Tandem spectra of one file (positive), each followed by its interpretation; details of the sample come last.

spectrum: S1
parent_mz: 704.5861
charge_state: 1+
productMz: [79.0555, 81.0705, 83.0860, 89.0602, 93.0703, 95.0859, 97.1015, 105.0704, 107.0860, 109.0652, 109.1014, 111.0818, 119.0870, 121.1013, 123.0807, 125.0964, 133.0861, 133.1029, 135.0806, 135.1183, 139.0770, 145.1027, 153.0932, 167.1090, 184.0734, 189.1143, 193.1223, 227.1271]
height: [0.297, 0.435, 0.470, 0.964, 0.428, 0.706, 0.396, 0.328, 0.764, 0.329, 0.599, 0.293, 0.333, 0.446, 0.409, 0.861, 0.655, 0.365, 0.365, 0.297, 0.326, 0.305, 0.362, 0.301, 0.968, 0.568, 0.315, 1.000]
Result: Low-mass fragments fit 135.0806 C9H11O+, 133.0861 C6H13O3+, 125.0964 C8H13O+, 123.0807 C8H11O+, 121.1013 C9H13+, 109.1014 C8H13+, 109.0652 C7H9O+, 107.0860 C8H11+, 105.0704 C8H9+, 97.1015 C7H13+, 95.0859 C7H11+, 93.0703 C7H9+, 89.0602 C4H9O2+, 83.0860 C6H11+, 81.0705 C6H9+. No confident formula. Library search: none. Elutes at 5.1 min.

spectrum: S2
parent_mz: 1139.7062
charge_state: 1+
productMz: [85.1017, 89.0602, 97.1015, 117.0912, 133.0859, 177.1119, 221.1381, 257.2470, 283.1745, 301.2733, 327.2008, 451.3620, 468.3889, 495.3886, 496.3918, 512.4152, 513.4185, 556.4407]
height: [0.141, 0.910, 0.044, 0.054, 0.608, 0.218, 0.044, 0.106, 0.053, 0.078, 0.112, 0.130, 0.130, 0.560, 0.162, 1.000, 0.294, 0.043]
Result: Low-mass fragments fit 133.0859 C6H13O3+, 117.0912 C6H13O2+, 89.0602 C4H9O2+, 85.1017 C6H13+. No confident formula. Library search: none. Elutes at 5.4 min.

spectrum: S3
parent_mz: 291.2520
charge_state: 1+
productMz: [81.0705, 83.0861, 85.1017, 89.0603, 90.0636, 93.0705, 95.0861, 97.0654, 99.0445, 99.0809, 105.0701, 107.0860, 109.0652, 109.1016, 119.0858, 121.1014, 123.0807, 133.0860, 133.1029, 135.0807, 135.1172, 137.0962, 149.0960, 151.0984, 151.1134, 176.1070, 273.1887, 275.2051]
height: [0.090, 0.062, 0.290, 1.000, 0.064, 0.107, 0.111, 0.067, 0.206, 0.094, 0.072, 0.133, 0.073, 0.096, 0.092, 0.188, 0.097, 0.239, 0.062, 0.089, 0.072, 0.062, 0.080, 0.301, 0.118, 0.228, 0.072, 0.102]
ion: ["C6H9+", "C6H11+", "C6H13+", null, null, "C7H9+", "C7H11+", "C6H9O+", "C5H7O2+", "C6H11O+", "C8H9+", "C8H11+", "C7H9O+", "C8H13+", "C9H11+", "C9H13+", "C8H11O+", null, null, null, "C10H15+", "C9H13O+", null, null, null, null, null, null]
Result: Best ion formula, uncertain: C16H35O4+. Estimated probability 0.50. Elutes at 4.9 min.
Possible structures for C16H34O4 [M+H]+ (probability): 2-[2-(2-decoxyethoxy)ethoxy]ethanol, CCCCCCCCCCOCCOCCOCCO: 0.13; other: 0.87

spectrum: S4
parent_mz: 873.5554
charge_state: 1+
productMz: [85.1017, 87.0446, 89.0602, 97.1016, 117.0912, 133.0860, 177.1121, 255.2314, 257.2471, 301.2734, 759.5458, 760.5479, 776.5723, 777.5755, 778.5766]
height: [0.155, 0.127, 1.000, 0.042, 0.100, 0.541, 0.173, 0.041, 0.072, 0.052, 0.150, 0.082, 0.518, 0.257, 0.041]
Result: Low-mass fragments fit 133.0860 C6H13O3+, 117.0912 C6H13O2+, 89.0602 C4H9O2+, 87.0446 C4H7O2+, 85.1017 C6H13+. No confident formula. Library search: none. Elutes at 5.5 min.

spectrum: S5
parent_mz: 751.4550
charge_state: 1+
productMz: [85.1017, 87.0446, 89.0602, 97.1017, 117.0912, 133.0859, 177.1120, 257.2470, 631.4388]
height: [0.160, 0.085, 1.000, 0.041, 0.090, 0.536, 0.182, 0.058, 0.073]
ion: ["C6H13+", "C4H7O2+", "C4H9O2+", "C7H13+", "C6H13O2+", "C6H13O3+", "C8H17O4+", "C16H33O2+", null]
Result: Tentatively CCCCCCCCCCCCOCCOCCOCCOCCOCCOCCOCCOCCOCCOCCOCCOS(=O)(=O)O or a related isomer (C34H70O15S, [M+H]+). Estimated probability 0.51. Elutes at 5.5 min.
Possible structures for C34H70O15S [M+H]+ (probability): CCCCCCCCCCCCOCCOCCOCCOCCOCCOCCOCCOCCOCCOCCOCCOS(=O)(=O)O: 0.38; other: 0.62

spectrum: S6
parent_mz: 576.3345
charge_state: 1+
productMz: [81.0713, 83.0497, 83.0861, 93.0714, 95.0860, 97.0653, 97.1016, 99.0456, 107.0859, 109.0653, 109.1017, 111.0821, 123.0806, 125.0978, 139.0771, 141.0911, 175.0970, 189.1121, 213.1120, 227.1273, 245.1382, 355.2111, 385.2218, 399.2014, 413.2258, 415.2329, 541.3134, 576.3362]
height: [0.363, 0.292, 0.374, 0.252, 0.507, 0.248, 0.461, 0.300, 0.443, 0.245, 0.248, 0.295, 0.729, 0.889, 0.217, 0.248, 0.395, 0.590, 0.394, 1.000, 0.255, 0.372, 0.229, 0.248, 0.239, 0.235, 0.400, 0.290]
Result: Low-mass fragments fit 141.0911 C8H13O2+, 123.0806 C8H11O+, 109.1017 C8H13+, 109.0653 C7H9O+, 107.0859 C8H11+, 97.1016 C7H13+, 97.0653 C6H9O+, 95.0860 C7H11+, 83.0861 C6H11+, 83.0497 C5H7O+. No confident formula. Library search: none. Elutes at 4.5 min.

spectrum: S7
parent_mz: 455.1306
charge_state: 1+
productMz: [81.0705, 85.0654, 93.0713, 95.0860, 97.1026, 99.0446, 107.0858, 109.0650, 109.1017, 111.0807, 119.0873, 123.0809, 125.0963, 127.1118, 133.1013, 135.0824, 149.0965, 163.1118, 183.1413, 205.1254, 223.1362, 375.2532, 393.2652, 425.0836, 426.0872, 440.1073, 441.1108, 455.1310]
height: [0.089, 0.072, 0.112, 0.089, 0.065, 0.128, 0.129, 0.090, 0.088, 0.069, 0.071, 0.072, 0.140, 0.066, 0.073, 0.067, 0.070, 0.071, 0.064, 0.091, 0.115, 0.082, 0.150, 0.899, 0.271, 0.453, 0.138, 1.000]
ion: ["C6H9+", "C5H9O+", null, "C7H11+", null, "C5H7O2+", "C8H11+", "C7H9O+", "C8H13+", "C7H11O+", null, "C8H11O+", "C8H13O+", "C8H15O+", "C10H13+", null, "C10H13O+", "C11H15O+", null, null, null, null, null, "C20H18NaO9+ (C2H6 lost)", null, "C21H21NaO9+•", null, "C22H24NaO9+ precursor"]
Result: Likely formula C22H24O9 ([M+Na]+, ion C22H24NaO9+). A better scan would help confirm this. Estimated probability 0.85. Elutes at 4.5 min.

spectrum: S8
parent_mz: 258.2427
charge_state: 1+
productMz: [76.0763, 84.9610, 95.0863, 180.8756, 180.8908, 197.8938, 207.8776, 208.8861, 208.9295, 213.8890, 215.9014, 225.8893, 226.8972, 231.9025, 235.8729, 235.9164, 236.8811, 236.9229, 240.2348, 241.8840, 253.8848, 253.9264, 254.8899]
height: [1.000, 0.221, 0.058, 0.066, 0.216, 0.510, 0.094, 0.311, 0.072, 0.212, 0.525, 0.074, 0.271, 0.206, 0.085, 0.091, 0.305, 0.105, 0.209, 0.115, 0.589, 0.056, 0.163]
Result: Likely formula C15H31NO2 ([M+H]+, ion C15H32NO2+). Some main peaks are unassigned, so the spectrum may be mixed. Elutes at 8.1 min.

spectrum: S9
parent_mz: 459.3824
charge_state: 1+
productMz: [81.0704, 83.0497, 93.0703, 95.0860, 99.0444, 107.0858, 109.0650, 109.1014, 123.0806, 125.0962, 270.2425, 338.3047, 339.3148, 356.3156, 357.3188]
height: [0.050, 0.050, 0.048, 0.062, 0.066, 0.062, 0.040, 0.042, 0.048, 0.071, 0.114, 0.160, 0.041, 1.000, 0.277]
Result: Low-mass fragments fit 125.0962 C8H13O+, 107.0858 C8H11+, 99.0444 C5H7O2+, 95.0860 C7H11+, 83.0497 C5H7O+, 81.0704 C6H9+. No confident formula. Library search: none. Elutes at 4.1 min.

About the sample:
Listed for the study as a whole: Homo sapiens, environmental samples
MS platform: Orbitrap (Q-Exactive)
Preparation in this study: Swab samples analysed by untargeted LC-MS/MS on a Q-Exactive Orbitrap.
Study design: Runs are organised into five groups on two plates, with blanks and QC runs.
Material: swab
